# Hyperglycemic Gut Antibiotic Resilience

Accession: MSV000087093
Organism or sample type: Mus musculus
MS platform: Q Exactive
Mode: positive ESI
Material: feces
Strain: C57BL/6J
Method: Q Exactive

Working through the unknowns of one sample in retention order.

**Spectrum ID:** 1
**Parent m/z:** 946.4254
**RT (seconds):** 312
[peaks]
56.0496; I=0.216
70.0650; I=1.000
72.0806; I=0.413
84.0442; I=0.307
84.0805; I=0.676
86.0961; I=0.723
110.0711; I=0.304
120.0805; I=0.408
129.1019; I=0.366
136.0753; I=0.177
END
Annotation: By mass alone: 86.0961 C5H12N+, 84.0805 C5H10N+, 70.0650 C4H8N+. Possible markers: 86.0961 (leucine or isoleucine immonium), 84.0805 (lysine or pipecolate immonium), 70.0650 (proline immonium).

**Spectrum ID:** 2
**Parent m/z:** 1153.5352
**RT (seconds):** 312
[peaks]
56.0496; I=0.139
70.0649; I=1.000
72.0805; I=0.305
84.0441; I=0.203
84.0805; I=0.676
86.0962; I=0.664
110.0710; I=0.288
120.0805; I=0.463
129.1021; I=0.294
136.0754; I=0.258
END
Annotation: By mass alone: 86.0962 C5H12N+, 84.0805 C5H10N+, 70.0649 C4H8N+. Possible markers: 86.0962 (leucine or isoleucine immonium), 84.0805 (lysine or pipecolate immonium), 70.0649 (proline immonium).

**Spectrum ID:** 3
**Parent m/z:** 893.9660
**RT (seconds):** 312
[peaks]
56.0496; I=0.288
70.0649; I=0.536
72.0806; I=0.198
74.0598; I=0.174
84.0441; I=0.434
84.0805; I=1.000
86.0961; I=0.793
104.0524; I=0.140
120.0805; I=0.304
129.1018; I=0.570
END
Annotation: By mass alone: 86.0961 C5H12N+, 84.0805 C5H10N+, 70.0649 C4H8N+. Possible markers: 86.0961 (leucine or isoleucine immonium), 84.0805 (lysine or pipecolate immonium), 70.0649 (proline immonium).

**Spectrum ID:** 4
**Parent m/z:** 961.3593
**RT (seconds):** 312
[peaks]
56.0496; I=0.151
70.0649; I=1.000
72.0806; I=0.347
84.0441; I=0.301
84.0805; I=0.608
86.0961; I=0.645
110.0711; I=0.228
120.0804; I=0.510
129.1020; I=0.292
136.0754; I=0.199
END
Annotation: By mass alone: 86.0961 C5H12N+, 84.0805 C5H10N+, 70.0649 C4H8N+. Possible markers: 86.0961 (leucine or isoleucine immonium), 84.0805 (lysine or pipecolate immonium), 70.0649 (proline immonium).

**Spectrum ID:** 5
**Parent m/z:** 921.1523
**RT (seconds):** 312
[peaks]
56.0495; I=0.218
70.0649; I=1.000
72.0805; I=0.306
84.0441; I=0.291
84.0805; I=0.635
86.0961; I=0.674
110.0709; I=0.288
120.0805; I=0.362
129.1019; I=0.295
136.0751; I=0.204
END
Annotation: By mass alone: 86.0961 C5H12N+, 84.0805 C5H10N+, 70.0649 C4H8N+. Possible markers: 86.0961 (leucine or isoleucine immonium), 84.0805 (lysine or pipecolate immonium), 70.0649 (proline immonium).

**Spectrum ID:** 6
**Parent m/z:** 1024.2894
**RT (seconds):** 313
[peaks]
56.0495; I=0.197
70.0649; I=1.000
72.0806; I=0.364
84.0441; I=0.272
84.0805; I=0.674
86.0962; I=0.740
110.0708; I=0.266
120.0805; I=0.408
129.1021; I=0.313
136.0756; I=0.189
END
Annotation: By mass alone: 86.0962 C5H12N+, 84.0805 C5H10N+, 70.0649 C4H8N+. Possible markers: 86.0962 (leucine or isoleucine immonium), 84.0805 (lysine or pipecolate immonium), 70.0649 (proline immonium).

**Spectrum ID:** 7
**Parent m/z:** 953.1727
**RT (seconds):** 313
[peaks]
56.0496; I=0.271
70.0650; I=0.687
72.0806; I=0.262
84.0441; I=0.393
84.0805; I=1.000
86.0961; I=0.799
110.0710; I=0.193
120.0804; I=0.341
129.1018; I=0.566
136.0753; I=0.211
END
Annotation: By mass alone: 86.0961 C5H12N+, 84.0805 C5H10N+, 70.0650 C4H8N+. Possible markers: 86.0961 (leucine or isoleucine immonium), 84.0805 (lysine or pipecolate immonium), 70.0650 (proline immonium).

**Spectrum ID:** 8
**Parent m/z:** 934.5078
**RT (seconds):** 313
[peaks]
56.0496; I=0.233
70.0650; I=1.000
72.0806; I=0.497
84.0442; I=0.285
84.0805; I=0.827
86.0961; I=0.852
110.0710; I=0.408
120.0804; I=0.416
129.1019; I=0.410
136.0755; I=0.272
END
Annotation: By mass alone: 86.0961 C5H12N+, 84.0805 C5H10N+, 70.0650 C4H8N+. Possible markers: 86.0961 (leucine or isoleucine immonium), 84.0805 (lysine or pipecolate immonium), 70.0650 (proline immonium).

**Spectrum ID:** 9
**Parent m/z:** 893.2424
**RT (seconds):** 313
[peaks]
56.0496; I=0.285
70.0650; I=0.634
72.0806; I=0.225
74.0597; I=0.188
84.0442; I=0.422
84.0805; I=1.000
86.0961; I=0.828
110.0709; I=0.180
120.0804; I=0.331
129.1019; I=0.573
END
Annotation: By mass alone: 86.0961 C5H12N+, 84.0805 C5H10N+, 70.0650 C4H8N+. Possible markers: 86.0961 (leucine or isoleucine immonium), 84.0805 (lysine or pipecolate immonium), 70.0650 (proline immonium).

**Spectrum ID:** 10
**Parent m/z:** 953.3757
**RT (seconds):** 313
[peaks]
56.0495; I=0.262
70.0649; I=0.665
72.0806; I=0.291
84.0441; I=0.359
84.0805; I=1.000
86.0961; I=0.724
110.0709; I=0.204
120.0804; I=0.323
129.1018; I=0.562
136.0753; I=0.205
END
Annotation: By mass alone: 86.0961 C5H12N+, 84.0805 C5H10N+, 70.0649 C4H8N+. Possible markers: 86.0961 (leucine or isoleucine immonium), 84.0805 (lysine or pipecolate immonium), 70.0649 (proline immonium).

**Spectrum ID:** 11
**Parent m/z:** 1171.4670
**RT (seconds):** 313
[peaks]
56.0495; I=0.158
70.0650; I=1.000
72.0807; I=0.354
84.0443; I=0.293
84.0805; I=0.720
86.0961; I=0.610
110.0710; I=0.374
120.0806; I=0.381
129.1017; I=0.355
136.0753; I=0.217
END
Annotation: By mass alone: 86.0961 C5H12N+, 84.0805 C5H10N+, 70.0650 C4H8N+. Possible markers: 86.0961 (leucine or isoleucine immonium), 84.0805 (lysine or pipecolate immonium), 70.0650 (proline immonium).

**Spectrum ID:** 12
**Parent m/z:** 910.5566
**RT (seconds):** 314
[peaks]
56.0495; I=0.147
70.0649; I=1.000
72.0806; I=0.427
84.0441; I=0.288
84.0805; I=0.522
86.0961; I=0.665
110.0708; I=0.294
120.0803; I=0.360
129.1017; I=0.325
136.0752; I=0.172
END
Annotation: By mass alone: 86.0961 C5H12N+, 84.0805 C5H10N+, 70.0649 C4H8N+. Possible markers: 86.0961 (leucine or isoleucine immonium), 84.0805 (lysine or pipecolate immonium), 70.0649 (proline immonium).

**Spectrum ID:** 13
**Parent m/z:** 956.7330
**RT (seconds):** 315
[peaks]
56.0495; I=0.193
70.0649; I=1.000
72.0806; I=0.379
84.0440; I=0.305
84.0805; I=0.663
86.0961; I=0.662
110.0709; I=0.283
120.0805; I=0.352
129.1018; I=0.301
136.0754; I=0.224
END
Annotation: By mass alone: 86.0961 C5H12N+, 84.0805 C5H10N+, 70.0649 C4H8N+. Possible markers: 86.0961 (leucine or isoleucine immonium), 84.0805 (lysine or pipecolate immonium), 70.0649 (proline immonium).

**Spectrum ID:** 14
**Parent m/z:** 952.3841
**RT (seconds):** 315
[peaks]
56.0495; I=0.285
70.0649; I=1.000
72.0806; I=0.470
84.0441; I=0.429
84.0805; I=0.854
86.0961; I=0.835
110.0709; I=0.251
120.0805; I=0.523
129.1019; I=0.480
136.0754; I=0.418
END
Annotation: By mass alone: 86.0961 C5H12N+, 84.0805 C5H10N+, 70.0649 C4H8N+. Possible markers: 86.0961 (leucine or isoleucine immonium), 84.0805 (lysine or pipecolate immonium), 70.0649 (proline immonium).

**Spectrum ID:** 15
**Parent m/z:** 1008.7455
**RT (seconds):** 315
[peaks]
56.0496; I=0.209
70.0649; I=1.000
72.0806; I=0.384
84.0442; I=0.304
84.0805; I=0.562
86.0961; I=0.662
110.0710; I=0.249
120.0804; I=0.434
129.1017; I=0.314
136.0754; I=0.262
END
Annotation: By mass alone: 86.0961 C5H12N+, 84.0805 C5H10N+, 70.0649 C4H8N+. Possible markers: 86.0961 (leucine or isoleucine immonium), 84.0805 (lysine or pipecolate immonium), 70.0649 (proline immonium).
